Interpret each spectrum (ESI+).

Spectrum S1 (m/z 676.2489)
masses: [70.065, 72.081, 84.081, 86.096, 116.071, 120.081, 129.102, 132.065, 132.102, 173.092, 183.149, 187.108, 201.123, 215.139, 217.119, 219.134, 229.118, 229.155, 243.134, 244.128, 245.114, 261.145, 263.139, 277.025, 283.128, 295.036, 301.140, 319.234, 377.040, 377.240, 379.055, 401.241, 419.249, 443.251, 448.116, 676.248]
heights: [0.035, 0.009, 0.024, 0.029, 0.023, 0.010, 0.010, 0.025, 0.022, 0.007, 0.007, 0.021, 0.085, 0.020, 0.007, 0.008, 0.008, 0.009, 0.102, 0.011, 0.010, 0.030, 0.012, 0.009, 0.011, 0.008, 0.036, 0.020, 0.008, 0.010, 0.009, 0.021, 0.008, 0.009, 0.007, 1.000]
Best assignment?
Small ions: 173.092 C7H13N2O3+, 132.102 C6H14NO2+, 132.065 C5H10NO3+, 129.102 C6H13N2O+, 120.081 C8H10N+, 116.071 C5H10NO2+, 86.096 C5H12N+, 84.081 C5H10N+, 72.081 C4H10N+, 70.065 C4H8N+. Often a marker: 86.096 (leucine or isoleucine immonium), 84.081 (lysine or pipecolate immonium), 70.065 (proline immonium); isomers are possible. No confident formula. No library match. Retention time: 202 s.

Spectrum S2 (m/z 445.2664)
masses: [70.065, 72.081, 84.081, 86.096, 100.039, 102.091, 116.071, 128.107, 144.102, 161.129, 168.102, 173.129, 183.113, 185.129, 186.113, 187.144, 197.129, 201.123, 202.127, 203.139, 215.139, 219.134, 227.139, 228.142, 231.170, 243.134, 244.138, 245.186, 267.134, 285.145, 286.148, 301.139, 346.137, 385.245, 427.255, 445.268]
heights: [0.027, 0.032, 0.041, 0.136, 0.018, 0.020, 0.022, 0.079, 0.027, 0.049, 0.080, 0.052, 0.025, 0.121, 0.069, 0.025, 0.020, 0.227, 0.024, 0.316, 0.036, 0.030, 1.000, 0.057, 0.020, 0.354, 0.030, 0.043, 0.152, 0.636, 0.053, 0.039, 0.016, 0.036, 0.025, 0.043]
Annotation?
Small ions: 173.129 C8H17N2O2+, 168.102 C9H14NO2+, 128.107 C7H14NO+, 86.096 C5H12N+. Ranked ion formulas (unconfirmed): C20H37N4O7+ 0.25. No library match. Retention time: 203 s.

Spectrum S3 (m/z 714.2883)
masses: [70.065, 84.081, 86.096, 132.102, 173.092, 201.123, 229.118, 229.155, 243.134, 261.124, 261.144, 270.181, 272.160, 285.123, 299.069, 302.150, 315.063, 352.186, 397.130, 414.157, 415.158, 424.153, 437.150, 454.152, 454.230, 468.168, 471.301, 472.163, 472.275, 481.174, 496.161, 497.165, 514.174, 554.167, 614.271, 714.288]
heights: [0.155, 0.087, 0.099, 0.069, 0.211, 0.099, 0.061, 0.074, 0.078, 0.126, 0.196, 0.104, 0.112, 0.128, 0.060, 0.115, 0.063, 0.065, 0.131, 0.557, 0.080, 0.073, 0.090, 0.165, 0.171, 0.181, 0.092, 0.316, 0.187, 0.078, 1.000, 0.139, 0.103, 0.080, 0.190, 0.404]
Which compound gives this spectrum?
Small ions: 173.092 C7H13N2O3+, 132.102 C6H14NO2+, 86.096 C5H12N+, 84.081 C5H10N+, 70.065 C4H8N+. Often a marker: 70.065 (proline immonium); isomers are possible. No confident formula. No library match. Retention time: 204 s.

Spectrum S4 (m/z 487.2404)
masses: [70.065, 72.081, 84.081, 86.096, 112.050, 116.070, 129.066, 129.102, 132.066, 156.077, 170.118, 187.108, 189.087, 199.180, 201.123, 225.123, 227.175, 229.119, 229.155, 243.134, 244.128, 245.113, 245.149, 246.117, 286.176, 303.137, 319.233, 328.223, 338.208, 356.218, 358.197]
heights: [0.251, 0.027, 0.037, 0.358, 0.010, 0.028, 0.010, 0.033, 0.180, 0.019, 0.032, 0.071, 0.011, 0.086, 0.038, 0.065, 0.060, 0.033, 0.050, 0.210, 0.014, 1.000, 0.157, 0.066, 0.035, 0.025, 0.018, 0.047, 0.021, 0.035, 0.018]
ann: ["C4H8N+", null, null, "C5H12N+", null, null, null, null, "C5H10NO3+", null, null, "C8H15N2O3+", null, "C11H23N2O+", null, "C11H17N2O3+", "C12H23N2O2+", null, "C11H21N2O3+", "C11H19N2O4+", null, "C10H17N2O5+", "C11H21N2O4+", null, null, null, null, "C16H30N3O4+ (loss of C5H5NO5)", null, null, null]
What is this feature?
Ion C21H35N4O9+, likely [M+H]+ of C21H34N4O9; structure open. Retention time: 204 s.

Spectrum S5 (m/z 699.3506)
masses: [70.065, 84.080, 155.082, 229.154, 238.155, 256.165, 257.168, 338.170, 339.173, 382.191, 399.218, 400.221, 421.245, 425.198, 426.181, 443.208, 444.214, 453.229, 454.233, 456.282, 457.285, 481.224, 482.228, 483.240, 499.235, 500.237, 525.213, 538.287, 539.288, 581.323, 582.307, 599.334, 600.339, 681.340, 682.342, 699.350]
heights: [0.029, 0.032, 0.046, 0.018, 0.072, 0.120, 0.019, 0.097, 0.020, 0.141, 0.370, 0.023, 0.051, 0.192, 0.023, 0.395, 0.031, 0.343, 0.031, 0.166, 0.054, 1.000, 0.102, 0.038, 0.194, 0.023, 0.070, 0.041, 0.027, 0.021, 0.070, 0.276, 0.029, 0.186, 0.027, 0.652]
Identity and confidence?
Precursor loses H2O to 681.340. No confident formula. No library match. Retention time: 205 s.

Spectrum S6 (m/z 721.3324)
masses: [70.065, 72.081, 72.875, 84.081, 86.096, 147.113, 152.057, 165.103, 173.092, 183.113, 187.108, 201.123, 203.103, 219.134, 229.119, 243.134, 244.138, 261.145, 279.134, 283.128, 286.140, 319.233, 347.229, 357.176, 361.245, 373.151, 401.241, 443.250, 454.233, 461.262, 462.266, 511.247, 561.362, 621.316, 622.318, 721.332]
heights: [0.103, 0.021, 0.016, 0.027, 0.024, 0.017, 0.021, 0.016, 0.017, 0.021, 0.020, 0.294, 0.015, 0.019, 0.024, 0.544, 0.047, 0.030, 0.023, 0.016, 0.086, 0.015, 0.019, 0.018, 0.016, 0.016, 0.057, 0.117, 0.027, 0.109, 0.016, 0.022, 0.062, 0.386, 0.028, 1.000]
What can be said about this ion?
Small ions: 84.081 C5H10N+, 70.065 C4H8N+. Often a marker: 70.065 (proline immonium); isomers are possible. No confident formula. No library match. Retention time: 207 s.

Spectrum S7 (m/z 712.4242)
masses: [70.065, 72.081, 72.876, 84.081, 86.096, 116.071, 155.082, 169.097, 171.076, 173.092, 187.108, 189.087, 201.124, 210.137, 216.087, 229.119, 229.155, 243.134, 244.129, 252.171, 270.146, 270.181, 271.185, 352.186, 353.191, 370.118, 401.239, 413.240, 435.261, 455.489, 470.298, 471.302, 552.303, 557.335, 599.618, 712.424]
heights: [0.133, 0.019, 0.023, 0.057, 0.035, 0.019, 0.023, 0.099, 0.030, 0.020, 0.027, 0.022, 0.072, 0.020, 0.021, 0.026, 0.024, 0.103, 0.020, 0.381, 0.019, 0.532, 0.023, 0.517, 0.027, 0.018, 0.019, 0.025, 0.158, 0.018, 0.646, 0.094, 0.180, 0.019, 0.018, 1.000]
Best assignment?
Small ions: 169.097 C8H13N2O2+, 86.096 C5H12N+, 84.081 C5H10N+, 70.065 C4H8N+. Often a marker: 70.065 (proline immonium); isomers are possible. No confident formula. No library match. Retention time: 207 s.

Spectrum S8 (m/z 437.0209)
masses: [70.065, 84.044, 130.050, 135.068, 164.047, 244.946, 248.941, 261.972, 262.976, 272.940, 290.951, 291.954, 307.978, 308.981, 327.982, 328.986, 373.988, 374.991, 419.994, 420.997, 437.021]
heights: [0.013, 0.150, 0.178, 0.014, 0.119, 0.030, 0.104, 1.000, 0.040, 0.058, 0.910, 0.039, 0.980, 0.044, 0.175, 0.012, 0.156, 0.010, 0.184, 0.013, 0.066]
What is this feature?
Reads as inorganic or metal-containing ion. Retention time: 208 s.

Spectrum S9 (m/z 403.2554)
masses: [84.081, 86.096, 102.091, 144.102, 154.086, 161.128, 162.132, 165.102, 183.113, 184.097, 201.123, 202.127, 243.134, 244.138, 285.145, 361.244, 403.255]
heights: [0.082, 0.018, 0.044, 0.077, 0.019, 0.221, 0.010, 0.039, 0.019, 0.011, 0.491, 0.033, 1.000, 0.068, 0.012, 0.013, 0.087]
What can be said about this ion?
Ranked ion formulas (unconfirmed): C18H35N4O6+ 0.60. The first would be C18H34N4O6 as [M+H]+. Assuming C18H35N4O6+: assigned ions: 243.134 C11H19N2O4+, 201.123 C9H17N2O3+, 161.128 C7H17N2O2+, 144.102 C7H14NO2+, 102.091 C5H12NO+, 84.081 C5H10N+. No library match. Retention time: 209 s.

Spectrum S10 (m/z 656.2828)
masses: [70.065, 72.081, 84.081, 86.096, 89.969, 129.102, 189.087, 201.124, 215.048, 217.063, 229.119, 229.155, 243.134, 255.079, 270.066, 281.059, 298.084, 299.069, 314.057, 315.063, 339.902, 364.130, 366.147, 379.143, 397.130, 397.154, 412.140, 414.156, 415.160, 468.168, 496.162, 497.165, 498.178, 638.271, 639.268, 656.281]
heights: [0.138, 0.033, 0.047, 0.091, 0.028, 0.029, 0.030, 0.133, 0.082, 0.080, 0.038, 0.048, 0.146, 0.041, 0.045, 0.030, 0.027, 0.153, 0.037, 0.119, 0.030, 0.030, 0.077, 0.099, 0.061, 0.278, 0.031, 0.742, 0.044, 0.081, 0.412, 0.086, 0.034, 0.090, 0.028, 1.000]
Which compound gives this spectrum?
Small ions: 86.096 C5H12N+, 84.081 C5H10N+, 70.065 C4H8N+. Often a marker: 70.065 (proline immonium); isomers are possible. No confident formula. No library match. Retention time: 210 s.

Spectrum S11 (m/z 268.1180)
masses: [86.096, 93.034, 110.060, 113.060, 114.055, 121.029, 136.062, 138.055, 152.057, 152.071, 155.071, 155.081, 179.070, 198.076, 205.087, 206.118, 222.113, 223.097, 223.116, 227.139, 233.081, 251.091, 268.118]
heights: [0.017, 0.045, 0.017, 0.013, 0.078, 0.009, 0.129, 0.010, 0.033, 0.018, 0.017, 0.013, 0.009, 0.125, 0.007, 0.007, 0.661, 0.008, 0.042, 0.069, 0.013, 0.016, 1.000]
ann: [null, "C6H5O+ (loss of C7H13NO4)", null, null, "C5H8NO2+ (loss of C8H10O3)", null, null, null, null, null, null, null, null, "C9H12NO4+ (loss of C4H6O)", null, null, "C12H16NO3+ (loss of CH2O2)", null, null, null, null, null, "C13H18NO5+ (precursor)"]
Which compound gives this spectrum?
Best ion formula, uncertain: C13H18NO5+. Retention time: 211 s.
Structure candidates for C13H17NO5 [M+H]+, most likely first: COc1cc2c(c(O)c1OC)C(C)(C(=O)O)NCC2 (0.11); none of these (0.89)

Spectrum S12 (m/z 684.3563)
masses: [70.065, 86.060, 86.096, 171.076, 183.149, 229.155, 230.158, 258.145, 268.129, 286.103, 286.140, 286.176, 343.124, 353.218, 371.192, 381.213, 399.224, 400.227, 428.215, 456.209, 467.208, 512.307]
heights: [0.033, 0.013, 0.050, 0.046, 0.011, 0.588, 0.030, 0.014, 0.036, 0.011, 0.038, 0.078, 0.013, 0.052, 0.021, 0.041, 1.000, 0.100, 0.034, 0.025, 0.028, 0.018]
ann: [null, null, "C5H12N+", "C7H11N2O3+", null, "C11H21N2O3+", null, null, null, null, null, "C13H24N3O4+", null, null, null, null, "C18H31N4O6+", null, null, null, null, null]
What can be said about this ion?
Ion C30H50N7O11+, likely [M+H]+ of C30H49N7O11; structure open. Retention time: 211 s.

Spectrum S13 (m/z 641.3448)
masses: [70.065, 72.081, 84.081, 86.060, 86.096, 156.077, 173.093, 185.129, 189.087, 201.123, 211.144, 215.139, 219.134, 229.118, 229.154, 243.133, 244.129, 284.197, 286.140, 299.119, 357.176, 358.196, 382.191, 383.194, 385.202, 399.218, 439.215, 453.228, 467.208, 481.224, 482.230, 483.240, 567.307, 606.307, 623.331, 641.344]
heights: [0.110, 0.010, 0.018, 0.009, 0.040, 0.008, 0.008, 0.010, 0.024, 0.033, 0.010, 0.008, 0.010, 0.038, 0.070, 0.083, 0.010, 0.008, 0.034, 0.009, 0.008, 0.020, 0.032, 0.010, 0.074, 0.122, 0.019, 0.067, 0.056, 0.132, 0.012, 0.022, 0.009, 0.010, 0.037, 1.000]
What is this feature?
Small ions: 156.077 C6H10N3O2+, 86.096 C5H12N+, 86.060 C4H8NO+, 84.081 C5H10N+, 72.081 C4H10N+, 70.065 C4H8N+. Often a marker: 86.096 (leucine or isoleucine immonium), 70.065 (proline immonium); isomers are possible. No confident formula. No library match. Retention time: 213 s.

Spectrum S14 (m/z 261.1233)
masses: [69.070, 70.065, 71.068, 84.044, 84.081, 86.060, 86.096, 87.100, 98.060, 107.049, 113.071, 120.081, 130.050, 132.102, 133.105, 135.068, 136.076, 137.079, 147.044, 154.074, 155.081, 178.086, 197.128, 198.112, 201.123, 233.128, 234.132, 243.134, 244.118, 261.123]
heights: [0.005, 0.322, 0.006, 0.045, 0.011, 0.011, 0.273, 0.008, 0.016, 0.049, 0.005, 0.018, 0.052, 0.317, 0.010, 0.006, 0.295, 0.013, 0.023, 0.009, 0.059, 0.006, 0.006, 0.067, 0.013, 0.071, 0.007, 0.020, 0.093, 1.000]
ann: [null, "C4H8N+ (loss of C10H9NO3)", null, "C4H6NO+ (loss of C10H11NO2)", null, null, "C5H12N+ (loss of C9H5NO3)", null, "C5H8NO+ (loss of C9H9NO2)", "C7H7O+ (loss of C7H10N2O2)", null, "C8H10N+ (loss of C6H7NO3)", "C5H8NO3+ (loss of C9H9N)", null, null, null, "C8H10NO+ (loss of C6H7NO2)", null, "C9H7O2+ (loss of C5H10N2O)", null, "C7H11N2O2+ (loss of C7H6O)", null, null, null, null, "C13H17N2O2+ (loss of CO)", null, null, null, "C14H17N2O3+ (precursor)"]
Identity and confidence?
[M+H]+ of C14H16N2O3; probably cyclo(tyrosyl-prolyl), O=C1NC(Cc2ccc(O)cc2)C(=O)N2CCCC12 or a near isomer. Retention time: 217 s.
Structure candidates for C14H16N2O3 [M+H]+, most likely first: cyclo(tyrosyl-prolyl), O=C1NC(Cc2ccc(O)cc2)C(=O)N2CCCC12 (0.84); O=C1NC2CCCN(C2=O)C1Cc1ccc(O)cc1 (0.05); none of these (0.11)

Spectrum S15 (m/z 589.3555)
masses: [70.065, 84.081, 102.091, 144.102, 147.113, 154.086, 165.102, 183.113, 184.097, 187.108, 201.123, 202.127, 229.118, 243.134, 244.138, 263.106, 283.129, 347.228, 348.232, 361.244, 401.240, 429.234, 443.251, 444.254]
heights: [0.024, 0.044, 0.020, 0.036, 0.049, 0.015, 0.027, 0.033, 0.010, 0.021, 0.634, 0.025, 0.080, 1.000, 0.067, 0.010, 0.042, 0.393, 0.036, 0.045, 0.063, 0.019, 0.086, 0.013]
ann: [null, "C5H10N+", null, null, "C6H15N2O2+", null, null, null, null, null, "C9H17N2O3+", null, "C10H17N2O4+", "C11H19N2O4+", null, null, "C13H19N2O5+", "C15H31N4O5+", null, "C16H33N4O5+", "C18H33N4O6+ (loss of C8H16N2O3)", null, "C20H35N4O7+ (loss of C6H14N2O2)", null]
Identity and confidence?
[M+H]+ of C26H48N6O9; a weak lead is CC(=O)N(O)CCCCCNC(=O)CCC(=O)N(O)CCCCCNC(=O)CCC(=O)N(O)CCCCCNC=O or something close to it. Retention time: 218 s.
Structure candidates for C26H48N6O9 [M+H]+, most likely first: CC(=O)N(O)CCCCCNC(=O)CCC(=O)N(O)CCCCCNC(=O)CCC(=O)N(O)CCCCCNC=O (0.15); CC(=O)NCCCCN(O)C(=O)CCC(=O)NCCCCCN(O)C(=O)CCC(=O)NCCCCCN(O)C(C)=O (in silico) (0.04); CC(=O)N(O)CCCCCNC(=O)CCC(=O)N(O)CCCCCNC(=O)CCC(=O)NCCCCC(N)C(=O)O (in silico) (0.03); none of these (0.78)

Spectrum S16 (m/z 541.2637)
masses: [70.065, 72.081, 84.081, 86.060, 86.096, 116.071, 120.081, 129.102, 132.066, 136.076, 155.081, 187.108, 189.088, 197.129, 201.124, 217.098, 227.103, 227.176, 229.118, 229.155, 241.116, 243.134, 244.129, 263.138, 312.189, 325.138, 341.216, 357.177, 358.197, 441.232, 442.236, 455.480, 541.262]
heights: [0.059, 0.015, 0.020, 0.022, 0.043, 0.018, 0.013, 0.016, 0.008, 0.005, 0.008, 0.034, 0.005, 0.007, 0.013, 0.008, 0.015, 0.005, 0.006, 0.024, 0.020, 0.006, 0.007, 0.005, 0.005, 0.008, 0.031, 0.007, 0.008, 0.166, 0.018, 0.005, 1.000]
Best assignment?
Small ions: 129.102 C6H13N2O+, 120.081 C8H10N+, 116.071 C5H10NO2+, 86.096 C5H12N+, 86.060 C4H8NO+, 84.081 C5H10N+, 72.081 C4H10N+, 70.065 C4H8N+. Often a marker: 86.096 (leucine or isoleucine immonium), 70.065 (proline immonium); isomers are possible. No confident formula. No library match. Retention time: 220 s.

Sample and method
Species: Micromonospora chokoriensis
Instrument: Q Exactive
Preparation in this study: Bligh and Dyer liquid-liquid extraction of agar-grown cultures; dried lower layer reconstituted in methanol; LC-MS/MS on Q Exactive.
Method: Q Exactive
Medium: A1 agar
Extract: Bligh and Dyer extraction, lower layer, methanol reconstituted
Study: Micromonospora DesFerrioxamines
Accession: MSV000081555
